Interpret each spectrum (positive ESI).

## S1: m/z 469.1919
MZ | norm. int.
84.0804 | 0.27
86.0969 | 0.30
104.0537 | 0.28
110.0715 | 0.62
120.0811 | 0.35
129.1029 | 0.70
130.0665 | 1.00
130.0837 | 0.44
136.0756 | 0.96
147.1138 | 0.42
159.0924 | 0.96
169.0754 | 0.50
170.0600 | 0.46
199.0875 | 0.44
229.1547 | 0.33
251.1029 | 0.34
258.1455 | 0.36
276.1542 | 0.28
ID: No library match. No confident formula. Fragments with one fitting formula: 159.0924 C10H11N2+, 110.0715 C5H8N3+, 86.0969 C5H12N+, 84.0804 C5H10N+. Often a marker: 159.0924 (tryptophan immonium), 110.0715 (histidine immonium), 86.0969 (leucine or isoleucine immonium); isomers are possible. It comes off at 3.0 min.

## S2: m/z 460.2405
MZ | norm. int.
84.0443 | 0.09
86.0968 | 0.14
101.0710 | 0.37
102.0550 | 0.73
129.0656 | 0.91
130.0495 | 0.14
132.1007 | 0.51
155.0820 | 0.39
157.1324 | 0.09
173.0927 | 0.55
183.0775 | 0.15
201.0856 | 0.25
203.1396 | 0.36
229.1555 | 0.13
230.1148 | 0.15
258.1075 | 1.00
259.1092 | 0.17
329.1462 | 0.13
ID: Ion C19H34N5O8+, likely [M+H]+ of C19H33N5O8; structure open. Class: Carboxylic acids and derivatives. It comes off at 2.0 min.
Peak assignments: 84.0443 = C4H6NO+ | 86.0968 = C5H12N+ | 101.0710 = C4H9N2O+ | 102.0550 = C4H8NO2+ | 129.0656 = C5H9N2O2+ | 130.0495 = C5H8NO3+ | 155.0820 = C7H11N2O2+ | 173.0927 = C7H13N2O3+ | 183.0775 = C8H11N2O3+ | 201.0856 = C6H11N5O3+• | 203.1396 = C9H19N2O3+ | 229.1555 = C11H21N2O3+ | 230.1148 = C9H16N3O4+ | 329.1462 = C13H21N4O6+

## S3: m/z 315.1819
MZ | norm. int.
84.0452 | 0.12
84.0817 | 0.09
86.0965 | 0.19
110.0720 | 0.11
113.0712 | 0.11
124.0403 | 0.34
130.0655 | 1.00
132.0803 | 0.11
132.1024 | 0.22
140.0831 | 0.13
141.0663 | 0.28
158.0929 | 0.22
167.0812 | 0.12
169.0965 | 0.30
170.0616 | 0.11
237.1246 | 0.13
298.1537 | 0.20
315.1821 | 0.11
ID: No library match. No confident formula. Fragments with one fitting formula: 141.0663 C6H9N2O2+, 132.1024 C6H14NO2+, 132.0803 C9H10N+, 130.0655 C9H8N+, 113.0712 C5H9N2O+, 86.0965 C5H12N+, 84.0817 C5H10N+, 84.0452 C4H6NO+. Often a marker: 130.0655 (indole methylene), 86.0965 (leucine or isoleucine immonium); isomers are possible. It comes off at 0.8 min.

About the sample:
Species: Mus musculus
Instrument: impact
Method: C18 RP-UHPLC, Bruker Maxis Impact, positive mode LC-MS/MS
